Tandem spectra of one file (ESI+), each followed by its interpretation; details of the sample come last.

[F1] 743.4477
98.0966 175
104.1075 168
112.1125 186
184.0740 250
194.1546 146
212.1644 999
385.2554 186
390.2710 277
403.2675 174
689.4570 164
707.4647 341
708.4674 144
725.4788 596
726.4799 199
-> Ion formula probably C41H63N2O10+. A better scan would help confirm this. Confidence 0.78. Retention time: 822 s.
Peaks: m/z 385.2554 C16H37N2O8+; m/z 212.1644 C12H22NO2+; m/z 194.1546 C12H20NO+; m/z 112.1125 C7H14N+; m/z 104.1075 C5H14NO+; m/z 98.0966 C6H12N+

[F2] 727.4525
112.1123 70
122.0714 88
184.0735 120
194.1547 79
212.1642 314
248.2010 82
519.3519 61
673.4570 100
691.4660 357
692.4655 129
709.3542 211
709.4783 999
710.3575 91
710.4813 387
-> Ion formula probably C41H63N2O9+. A better scan would help confirm this. Retention time: 739 s.

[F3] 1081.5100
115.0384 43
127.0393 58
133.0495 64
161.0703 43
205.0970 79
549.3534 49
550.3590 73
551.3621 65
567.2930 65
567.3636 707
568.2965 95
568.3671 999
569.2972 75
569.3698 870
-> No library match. No confident formula. Small ions: 133.0495 C5H9O4+, 127.0393 C6H7O3+. Retention time: 836 s.

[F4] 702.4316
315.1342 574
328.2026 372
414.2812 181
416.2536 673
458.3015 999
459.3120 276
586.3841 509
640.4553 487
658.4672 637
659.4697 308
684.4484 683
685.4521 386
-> Ion C38H60N3O9+, likely [M+H]+ of C38H59N3O9; structure open. A better scan would help confirm this. Confidence 0.73. Retention time: 825 s.
Peaks: m/z 586.3841 C33H52N3O6+; m/z 459.3120 C31H41NO2+•; m/z 458.3015 C26H40N3O4+; m/z 416.2536 C23H34N3O4+; m/z 414.2812 C17H40N3O8+; m/z 328.2026 C19H26N3O2+; m/z 315.1342 C17H19N2O4+

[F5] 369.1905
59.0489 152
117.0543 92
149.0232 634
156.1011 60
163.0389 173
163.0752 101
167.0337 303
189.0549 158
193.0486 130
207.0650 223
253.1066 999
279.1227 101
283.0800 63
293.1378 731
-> Ion C19H29O7+, likely [M+H]+ of C19H28O7; structure open. Confidence 0.76. Retention time: 789 s.
Peaks: m/z 293.1378 C16H21O5+; m/z 279.1227 C15H19O5+; m/z 253.1066 C13H17O5+; m/z 207.0650 C11H11O4+; m/z 193.0486 C10H9O4+; m/z 189.0549 C11H9O3+; m/z 167.0337 C8H7O4+; m/z 163.0752 C10H11O2+; m/z 163.0389 C9H7O3+; m/z 149.0232 C8H5O3+; m/z 117.0543 C5H9O3+; m/z 59.0489 C3H7O+

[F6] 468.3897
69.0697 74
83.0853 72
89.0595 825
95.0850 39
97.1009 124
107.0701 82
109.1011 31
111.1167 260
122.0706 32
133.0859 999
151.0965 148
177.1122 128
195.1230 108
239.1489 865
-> Tentatively Hexaethylene glycol monododecyl ether, CCCCCCCCCCCCOCCOCCOCCOCCOCCOCCO or a related isomer (C24H50O7, [M+NH4]+). Confidence 0.52. Retention time: 838 s.
Structure candidates for C24H50O7 [M+NH4]+, most likely first: OCCCCCCCCCCCCCCOCCOCCOCCOCCOCCO (in silico) 8%; CCCCCCCCCCCCC(O)COCCOCCOCCOCCOCCO 6%; Hexaethylene glycol monododecyl ether, CCCCCCCCCCCCOCCOCCOCCOCCOCCOCCO 4%; other 82%
Peaks: m/z 239.1489 C10H23O6+; m/z 195.1230 C8H19O5+; m/z 151.0965 C6H15O4+; m/z 111.1167 C8H15+; m/z 107.0701 C4H11O3+; m/z 97.1009 C7H13+; m/z 83.0853 C6H11+; m/z 69.0697 C5H9+

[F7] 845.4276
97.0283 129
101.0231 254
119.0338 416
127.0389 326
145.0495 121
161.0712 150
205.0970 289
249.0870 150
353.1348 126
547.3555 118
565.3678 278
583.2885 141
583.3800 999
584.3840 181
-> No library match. No confident formula. Small ions: 145.0495 C6H9O4+, 127.0389 C6H7O3+, 119.0338 C4H7O4+, 101.0231 C4H5O3+, 97.0283 C5H5O2+. Retention time: 768 s.

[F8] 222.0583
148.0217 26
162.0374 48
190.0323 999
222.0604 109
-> Likely methyl 3-(1,3-benzothiazol-2-yl)propanoate, COC(=O)CCc1nc2ccccc2s1 (C11H11NO2S, [M+H]+). Class: Benzothiazoles. Confidence 0.72. Retention time: 737 s.
Structure candidates for C11H11NO2S [M+H]+, most likely first: methyl 3-(1,3-benzothiazol-2-yl)propanoate, COC(=O)CCc1nc2ccccc2s1 72%; other 28%
Peaks: m/z 222.0604 precursor; m/z 190.0323 C10H8NOS+; m/z 162.0374 C9H8NS+

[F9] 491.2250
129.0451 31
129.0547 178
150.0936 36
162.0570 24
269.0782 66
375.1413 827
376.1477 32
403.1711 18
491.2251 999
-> Ion formula probably C24H36NaO9+. Confidence 0.89. Retention time: 772 s.
Peaks: m/z 491.2251 precursor; m/z 375.1413 C18H24NaO7+; m/z 269.0782 C14H14NaO4+; m/z 129.0547 C6H9O3+

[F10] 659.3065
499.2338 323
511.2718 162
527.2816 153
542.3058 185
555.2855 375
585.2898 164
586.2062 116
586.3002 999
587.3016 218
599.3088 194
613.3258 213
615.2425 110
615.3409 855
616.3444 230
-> Ion formula probably C36H43N4O8+. A better scan would help confirm this. Retention time: 797 s.

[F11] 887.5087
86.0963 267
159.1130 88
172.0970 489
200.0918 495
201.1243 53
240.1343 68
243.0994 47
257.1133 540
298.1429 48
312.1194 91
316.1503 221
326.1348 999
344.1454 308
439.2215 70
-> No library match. No confident formula. Small ions: 172.0970 C8H14NO3+, 159.1130 C7H15N2O2+, 86.0963 C5H12N+. Retention time: 796 s.

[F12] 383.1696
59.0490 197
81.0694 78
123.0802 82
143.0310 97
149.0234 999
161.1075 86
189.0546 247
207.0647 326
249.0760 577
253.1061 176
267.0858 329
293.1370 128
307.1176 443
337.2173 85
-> Ion C19H27O8+, likely [M+H]+ of C19H26O8; structure open. Confidence 0.81. Retention time: 788 s.
Peaks: m/z 307.1176 C16H19O6+; m/z 267.0858 C13H15O6+; m/z 253.1061 C13H17O5+; m/z 249.0760 C13H13O5+; m/z 207.0647 C11H11O4+; m/z 189.0546 C11H9O3+; m/z 149.0234 C8H5O3+; m/z 123.0802 C8H11O+; m/z 81.0694 C6H9+; m/z 59.0490 C3H7O+

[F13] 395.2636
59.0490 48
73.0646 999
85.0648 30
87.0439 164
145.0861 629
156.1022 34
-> Ion formula probably C19H39O8+. Confidence 0.55. Retention time: 753 s.
Peaks: m/z 145.0861 C7H13O3+; m/z 87.0439 C4H7O2+; m/z 73.0646 C4H9O+; m/z 59.0490 C3H7O+

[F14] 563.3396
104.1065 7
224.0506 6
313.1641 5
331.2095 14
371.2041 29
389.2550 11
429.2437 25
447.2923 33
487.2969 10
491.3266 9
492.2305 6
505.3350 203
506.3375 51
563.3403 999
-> Ion C26H52NaO11+, likely [M+Na]+ of C26H52O11; structure open. Confidence 0.80. Retention time: 803 s.
Structure candidates for C26H52O11 [M+Na]+, most likely first: CC(O)COC(C)COC(C)COC(C)COC(C)COC(C)COC(C)COC(C)COCC(=O)O (in silico) 9%; CC(CO)OCC(C)OCC(C)OCC(C)OCC(C)OCC(C)OCC(C)OCC(C)OCC(=O)O (in silico) 6%; other 85%
Peaks: m/z 563.3403 precursor; m/z 505.3350 C24H50NaO9+; m/z 447.2923 C21H44NaO8+; m/z 371.2041 C17H32NaO7+; m/z 331.2095 C15H32NaO6+

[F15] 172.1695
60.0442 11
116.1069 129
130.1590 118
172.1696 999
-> Likely N,N-Dibutylacetamide, CCCCN(CCCC)C(C)=O (C10H21NO, [M+H]+). Confidence 0.71. Retention time: 781 s.
Structure candidates for C10H21NO [M+H]+, most likely first: N,N-Dibutylacetamide, CCCCN(CCCC)C(C)=O 71%; other 29%
Peaks: m/z 172.1696 precursor; m/z 130.1590 C8H20N+; m/z 116.1069 C6H14NO+; m/z 60.0442 C2H6NO+

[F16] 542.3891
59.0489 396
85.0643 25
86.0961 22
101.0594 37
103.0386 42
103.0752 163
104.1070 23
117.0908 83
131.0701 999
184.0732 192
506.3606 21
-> Ion C26H56NO10+, likely [M+NH4]+ of C26H52O10; structure open. Confidence 0.85. Retention time: 787 s.
Peaks: m/z 184.0732 C9H12O4+•; m/z 131.0701 C6H11O3+; m/z 117.0908 C6H13O2+; m/z 103.0752 C5H11O2+; m/z 103.0386 C4H7O3+; m/z 59.0489 C3H7O+

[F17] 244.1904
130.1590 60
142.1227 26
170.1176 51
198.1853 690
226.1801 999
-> Tentatively 5-(dibutylamino)-5-oxopentanoic acid, CCCCN(CCCC)C(=O)CCCC(=O)O (C13H25NO3, [M+H]+). Class: Fatty Acyls. Confidence 0.52. Retention time: 760 s.
Structure candidates for C13H25NO3 [M+H]+, most likely first: 5-(dibutylamino)-5-oxopentanoic acid, CCCCN(CCCC)C(=O)CCCC(=O)O 52%; 5-[bis(2-methylpropyl)amino]-5-oxopentanoic acid, CC(C)CN(CC(C)C)C(=O)CCCC(=O)O 5%; other 43%
Peaks: m/z 226.1801 C13H24NO2+; m/z 198.1853 C12H24NO+; m/z 170.1176 C9H16NO2+; m/z 130.1590 C8H20N+

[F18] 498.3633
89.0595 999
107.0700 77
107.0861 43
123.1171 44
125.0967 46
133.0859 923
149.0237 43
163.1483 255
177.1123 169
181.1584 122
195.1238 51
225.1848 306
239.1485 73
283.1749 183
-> Ion C24H52NO9+, likely [M+NH4]+ of C24H48O9; structure open. Confidence 0.86. Retention time: 830 s.
Peaks: m/z 283.1749 C12H27O7+; m/z 239.1485 C10H23O6+; m/z 225.1848 C14H25O2+; m/z 181.1584 C12H21O+; m/z 177.1123 C8H17O4+; m/z 163.1483 C12H19+; m/z 149.0237 C8H5O3+; m/z 133.0859 C6H13O3+; m/z 125.0967 C8H13O+; m/z 123.1171 C9H15+; m/z 107.0861 C8H11+; m/z 107.0700 C4H11O3+; m/z 89.0595 C4H9O2+

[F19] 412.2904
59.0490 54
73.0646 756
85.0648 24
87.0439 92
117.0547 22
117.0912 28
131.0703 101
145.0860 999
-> Ion formula probably C19H42NO8+. Confidence 0.81. Retention time: 747 s.
Peaks: m/z 145.0860 C7H13O3+; m/z 131.0703 C6H11O3+; m/z 87.0439 C4H7O2+; m/z 73.0646 C4H9O+; m/z 59.0490 C3H7O+

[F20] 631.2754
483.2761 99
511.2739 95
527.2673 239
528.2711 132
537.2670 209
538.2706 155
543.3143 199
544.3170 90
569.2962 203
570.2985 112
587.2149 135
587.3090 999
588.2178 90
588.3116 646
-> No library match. No confident formula. Retention time: 794 s.

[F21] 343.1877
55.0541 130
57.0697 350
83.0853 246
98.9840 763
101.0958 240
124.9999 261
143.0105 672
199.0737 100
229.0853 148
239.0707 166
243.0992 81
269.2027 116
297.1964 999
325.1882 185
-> Ion formula probably C14H32O7P+. Confidence 0.82. Retention time: 793 s.
Peaks: m/z 243.0992 C8H20O6P+; m/z 199.0737 C6H16O5P+; m/z 143.0105 C2H8O5P+; m/z 124.9999 C2H6O4P+; m/z 101.0958 C6H13O+; m/z 98.9840 H4O4P+; m/z 83.0853 C6H11+; m/z 57.0697 C4H9+; m/z 55.0541 C4H7+

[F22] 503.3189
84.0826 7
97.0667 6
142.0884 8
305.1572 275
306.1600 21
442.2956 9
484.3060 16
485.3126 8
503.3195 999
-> Ion C24H48NaO9+, likely [M+Na]+ of C24H48O9; structure open. This ion alone may not settle the call. Confidence 0.80. Retention time: 829 s.
Peaks: m/z 503.3195 precursor; m/z 305.1572 C12H26NaO7+

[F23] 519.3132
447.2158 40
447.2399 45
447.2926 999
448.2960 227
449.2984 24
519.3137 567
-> Ion C24H48NaO10+, likely [M+Na]+ of C24H48O10; structure open. Class: Carboxylic acids and derivatives. Confidence 0.85. Retention time: 787 s.
Structure candidates for C24H48O10 [M+Na]+, most likely first: CC(O)COC(C)COC(C)COC(C)COC(C)COC(C)COC(C)COCCC(=O)O 22%; CC(O)COC(C)COC(C)COC(C)COC(C)COC(C)COC(C)COC(C)C(=O)O (in silico) 4%; CCCCCCCOCCOCCOCCOCCOCCOCCOCCOCCC(=O)O 3%; CC(CO)OCC(C)OCC(C)OCC(C)OCC(C)OCC(C)OCC(C)OCCC(=O)O (in silico) 3%; other 68%
Peaks: m/z 519.3137 precursor; m/z 447.2926 C21H44NaO8+

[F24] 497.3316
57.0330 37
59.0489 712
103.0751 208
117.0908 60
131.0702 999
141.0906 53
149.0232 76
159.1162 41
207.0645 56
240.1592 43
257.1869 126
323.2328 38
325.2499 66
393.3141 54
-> Ion C24H49O10+, likely [M+H]+ of C24H48O10; structure open. Confidence 0.80. Retention time: 794 s.
Structure candidates for C24H48O10 [M+H]+, most likely first: CC(O)COC(C)COC(C)COC(C)COC(C)COC(C)COC(C)COC(C)C(=O)O (in silico) 18%; CC(O)COC(C)COC(C)COC(C)C(=O)OC(C)COC(C)COC(C)COC(C)CO 5%; CC(O)COC(C)COC(C)COC(C)COC(C)COC(C)COC(C)COCCC(=O)O 4%; other 73%
Peaks: m/z 207.0645 C11H11O4+; m/z 159.1162 C12H15+; m/z 149.0232 C8H5O3+; m/z 141.0906 C8H13O2+; m/z 131.0702 C6H11O3+; m/z 117.0908 C6H13O2+; m/z 103.0751 C5H11O2+; m/z 59.0489 C3H7O+

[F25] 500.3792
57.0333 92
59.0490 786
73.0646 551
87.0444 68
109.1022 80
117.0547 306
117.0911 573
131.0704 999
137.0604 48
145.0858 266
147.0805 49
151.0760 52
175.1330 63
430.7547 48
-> Likely PPG (8), CC(O)COC(C)COC(C)COC(C)COC(C)COC(C)COC(C)COC(C)CO (C24H50O9, [M+NH4]+). Class: Organooxygen compounds. Confidence 0.74. Retention time: 766 s.
Structure candidates for C24H50O9 [M+NH4]+, most likely first: PPG (8), CC(O)COC(C)COC(C)COC(C)COC(C)COC(C)COC(C)COC(C)CO 74%; CC(O)COCC(C)OC(C)(C)OC(C)COCC(C)OC(C)(C)OC(C)COCC(C)O 5%; other 21%
Peaks: m/z 175.1330 C9H19O3+; m/z 151.0760 C9H11O2+; m/z 147.0805 C10H11O+; m/z 145.0858 C7H13O3+; m/z 137.0604 C8H9O2+; m/z 131.0704 C6H11O3+; m/z 117.0911 C6H13O2+; m/z 117.0547 C5H9O3+; m/z 87.0444 C4H7O2+; m/z 73.0646 C4H9O+; m/z 59.0490 C3H7O+; m/z 57.0333 C3H5O+

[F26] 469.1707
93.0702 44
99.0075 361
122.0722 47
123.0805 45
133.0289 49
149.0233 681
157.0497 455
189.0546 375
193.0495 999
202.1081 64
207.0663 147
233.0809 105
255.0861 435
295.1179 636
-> Ion C22H29O11+, likely [M+H]+ of C22H28O11; structure open. Confidence 0.85. Retention time: 735 s.
Peaks: m/z 295.1179 C15H19O6+; m/z 255.0861 C12H15O6+; m/z 233.0809 C13H13O4+; m/z 193.0495 C10H9O4+; m/z 189.0546 C11H9O3+; m/z 157.0497 C7H9O4+; m/z 149.0233 C8H5O3+; m/z 133.0289 C8H5O2+; m/z 123.0805 C8H11O+; m/z 99.0075 C4H3O3+; m/z 93.0702 C7H9+

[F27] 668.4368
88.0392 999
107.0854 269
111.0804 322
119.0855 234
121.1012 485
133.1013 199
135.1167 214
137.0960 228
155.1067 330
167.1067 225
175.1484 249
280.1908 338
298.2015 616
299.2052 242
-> Ion formula probably C36H62NO10+. Confidence 0.85. Retention time: 751 s.
Peaks: m/z 298.2015 C16H28NO4+; m/z 280.1908 C16H26NO3+; m/z 175.1484 C13H19+; m/z 167.1067 C10H15O2+; m/z 155.1067 C9H15O2+; m/z 137.0960 C9H13O+; m/z 135.1167 C10H15+; m/z 133.1013 C10H13+; m/z 121.1012 C9H13+; m/z 119.0855 C9H11+; m/z 111.0804 C7H11O+; m/z 107.0854 C8H11+; m/z 88.0392 C3H6NO2+

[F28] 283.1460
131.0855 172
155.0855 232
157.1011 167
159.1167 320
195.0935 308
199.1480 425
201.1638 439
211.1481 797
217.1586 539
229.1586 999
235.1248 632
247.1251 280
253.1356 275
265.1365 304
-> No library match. Tentative formulas, best first: C16H24ClO2+ (91% of fragment height). Mass differences fit H2O to 265.1365, CH2O to 253.1356, 2 H2O to 247.1251. Small ions: 159.1167 C12H15+, 157.1011 C12H13+, 155.0855 C12H11+, 131.0855 C10H11+. Retention time: 823 s.

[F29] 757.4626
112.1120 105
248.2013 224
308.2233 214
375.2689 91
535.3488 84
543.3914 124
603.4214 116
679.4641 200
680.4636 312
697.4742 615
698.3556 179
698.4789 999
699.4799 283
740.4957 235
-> Ion formula probably C42H65N2O10+. A better scan would help confirm this. Retention time: 825 s.

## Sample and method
Source given for the study: environmental samples
MS platform: Q Exactive
Preparation in this study: Solid-phase extraction (PPL) of seawater and microlayer samples, then untargeted LC-MS/MS on a Q Exactive.
Study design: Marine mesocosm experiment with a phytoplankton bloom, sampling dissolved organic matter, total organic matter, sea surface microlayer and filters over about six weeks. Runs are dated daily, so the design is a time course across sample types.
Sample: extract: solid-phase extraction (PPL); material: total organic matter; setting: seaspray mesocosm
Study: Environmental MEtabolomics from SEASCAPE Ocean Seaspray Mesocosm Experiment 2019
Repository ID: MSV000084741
